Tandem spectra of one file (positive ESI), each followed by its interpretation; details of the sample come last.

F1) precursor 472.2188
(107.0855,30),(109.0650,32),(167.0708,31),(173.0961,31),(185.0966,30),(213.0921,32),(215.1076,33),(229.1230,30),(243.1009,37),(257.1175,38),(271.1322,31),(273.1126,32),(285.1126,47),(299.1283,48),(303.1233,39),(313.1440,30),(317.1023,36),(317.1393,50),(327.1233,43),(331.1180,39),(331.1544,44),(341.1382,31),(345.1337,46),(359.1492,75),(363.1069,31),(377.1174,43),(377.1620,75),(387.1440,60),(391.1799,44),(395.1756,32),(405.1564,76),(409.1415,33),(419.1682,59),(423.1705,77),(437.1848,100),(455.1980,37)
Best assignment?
Ion formula C22H34NO10+; adduct and structure open. This ion alone may not settle the call. Elutes at 6.3 min.

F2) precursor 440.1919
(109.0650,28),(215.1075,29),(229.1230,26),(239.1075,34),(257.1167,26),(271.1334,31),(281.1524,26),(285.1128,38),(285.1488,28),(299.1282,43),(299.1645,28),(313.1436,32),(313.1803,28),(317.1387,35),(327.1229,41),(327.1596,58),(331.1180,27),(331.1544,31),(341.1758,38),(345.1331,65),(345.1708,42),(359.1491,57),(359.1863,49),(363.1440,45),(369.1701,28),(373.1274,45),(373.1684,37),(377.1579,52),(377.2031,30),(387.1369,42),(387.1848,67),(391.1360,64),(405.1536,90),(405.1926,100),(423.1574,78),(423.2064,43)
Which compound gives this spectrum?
Best ion formula, uncertain: C21H30NO9+. This ion alone may not settle the call. Elutes at 6.3 min.

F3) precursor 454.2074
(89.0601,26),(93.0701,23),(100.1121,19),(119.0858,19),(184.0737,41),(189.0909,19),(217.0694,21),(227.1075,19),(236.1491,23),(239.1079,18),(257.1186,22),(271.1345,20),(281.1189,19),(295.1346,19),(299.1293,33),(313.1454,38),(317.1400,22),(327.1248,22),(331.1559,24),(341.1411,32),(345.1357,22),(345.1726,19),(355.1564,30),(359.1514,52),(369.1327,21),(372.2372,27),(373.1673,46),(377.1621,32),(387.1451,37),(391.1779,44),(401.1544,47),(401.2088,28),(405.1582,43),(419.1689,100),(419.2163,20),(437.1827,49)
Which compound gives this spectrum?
Low-mass fragments fit 119.0858 C9H11+, 100.1121 C6H14N+, 93.0701 C7H9+, 89.0601 C4H9O2+. Often a marker: 89.0601 (polyethylene glycol unit); isomers are possible. Elutes at 6.2 min.

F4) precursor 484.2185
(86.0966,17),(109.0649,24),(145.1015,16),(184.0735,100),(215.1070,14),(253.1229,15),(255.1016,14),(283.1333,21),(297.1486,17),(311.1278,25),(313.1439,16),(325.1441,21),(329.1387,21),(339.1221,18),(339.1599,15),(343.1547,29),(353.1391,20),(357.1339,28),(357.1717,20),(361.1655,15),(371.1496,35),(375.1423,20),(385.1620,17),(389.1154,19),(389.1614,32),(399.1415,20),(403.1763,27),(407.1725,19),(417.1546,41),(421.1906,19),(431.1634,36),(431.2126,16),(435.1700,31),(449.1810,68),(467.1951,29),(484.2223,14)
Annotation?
Losses from the precursor: H2O + NH3 to 449.1810. Low-mass fragments fit 145.1015 C11H13+, 109.0649 C7H9O+, 86.0966 C5H12N+. Elutes at 6.2 min.

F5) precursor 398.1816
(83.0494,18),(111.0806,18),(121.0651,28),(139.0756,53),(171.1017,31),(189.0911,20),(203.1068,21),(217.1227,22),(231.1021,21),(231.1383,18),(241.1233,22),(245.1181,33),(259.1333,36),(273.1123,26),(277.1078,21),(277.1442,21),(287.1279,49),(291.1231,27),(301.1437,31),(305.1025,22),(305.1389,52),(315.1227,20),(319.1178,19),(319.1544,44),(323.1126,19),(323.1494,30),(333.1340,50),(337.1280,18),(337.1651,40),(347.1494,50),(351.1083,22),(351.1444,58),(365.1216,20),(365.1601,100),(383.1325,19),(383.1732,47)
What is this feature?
Best ion formula, uncertain: C19H28NO8+. Elutes at 6.2 min.
Assigned peaks: 351.1444 C18H23O7+ | 337.1651 C18H25O6+ | 337.1280 C17H21O7+ | 333.1340 C18H21O6+ | 323.1494 C17H23O6+ | 323.1126 C16H19O7+ | 319.1544 C18H23O5+ | 319.1178 C17H19O6+ | 315.1227 C18H19O5+ | 305.1389 C17H21O5+ | 305.1025 C16H17O6+ | 301.1437 C18H21O4+ | 291.1231 C16H19O5+ | 287.1279 C17H19O4+ | 277.1442 C16H21O4+ | 277.1078 C15H17O5+ | 273.1123 C16H17O4+ | 259.1333 C16H19O3+ | 245.1181 C15H17O3+ | 241.1233 C16H17O2+ | 231.1383 C15H19O2+ | 231.1021 C14H15O3+ | 217.1227 C14H17O2+ | 203.1068 C13H15O2+ | 189.0911 C12H13O2+ | 171.1017 C9H15O3+ | 139.0756 C8H11O2+ | 121.0651 C8H9O+ | 111.0806 C7H11O+ | 83.0494 C5H7O+

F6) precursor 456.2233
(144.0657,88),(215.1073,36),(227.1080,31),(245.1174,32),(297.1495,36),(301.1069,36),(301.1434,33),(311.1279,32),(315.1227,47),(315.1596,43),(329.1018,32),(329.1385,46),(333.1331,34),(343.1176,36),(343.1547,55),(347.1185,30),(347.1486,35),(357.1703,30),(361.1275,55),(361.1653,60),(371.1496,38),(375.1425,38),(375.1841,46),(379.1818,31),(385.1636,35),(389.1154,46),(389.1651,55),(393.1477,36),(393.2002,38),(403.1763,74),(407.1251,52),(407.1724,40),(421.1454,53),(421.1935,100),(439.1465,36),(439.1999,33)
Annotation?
Ion formula C22H34NO9+; adduct and structure open. Elutes at 6.3 min.

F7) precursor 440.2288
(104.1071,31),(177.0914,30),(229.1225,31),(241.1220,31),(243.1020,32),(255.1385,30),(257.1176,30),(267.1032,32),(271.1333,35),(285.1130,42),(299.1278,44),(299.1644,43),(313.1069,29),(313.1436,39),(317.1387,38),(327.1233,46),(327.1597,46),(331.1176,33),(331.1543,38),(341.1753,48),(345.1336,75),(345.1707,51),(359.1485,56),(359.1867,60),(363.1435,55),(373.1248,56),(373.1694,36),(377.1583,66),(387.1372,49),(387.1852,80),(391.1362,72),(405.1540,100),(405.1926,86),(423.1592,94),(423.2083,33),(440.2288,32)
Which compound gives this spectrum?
Ion formula C22H34NO8+; adduct and structure open. Elutes at 6.3 min.

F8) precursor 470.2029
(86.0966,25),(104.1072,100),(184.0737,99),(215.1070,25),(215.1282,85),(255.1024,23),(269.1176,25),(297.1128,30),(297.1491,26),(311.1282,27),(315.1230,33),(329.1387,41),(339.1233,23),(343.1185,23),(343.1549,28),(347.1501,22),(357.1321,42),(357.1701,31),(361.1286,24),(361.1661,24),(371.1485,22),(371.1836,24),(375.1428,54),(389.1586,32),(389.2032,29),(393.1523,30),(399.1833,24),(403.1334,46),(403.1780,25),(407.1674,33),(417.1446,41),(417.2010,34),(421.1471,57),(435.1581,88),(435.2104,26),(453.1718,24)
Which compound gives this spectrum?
Low-mass fragments fit 104.1072 C5H14NO+, 86.0966 C5H12N+. Often a marker: 104.1072 (choline); isomers are possible. Elutes at 6.3 min.

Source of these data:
Source given for the study: Ocean Environmental Samples
Mass spectrometer: Q Exactive
Method: Q Exactive
Dataset: 220420 EcoHABMBARI0421 EnvMetabOrbi
Accession: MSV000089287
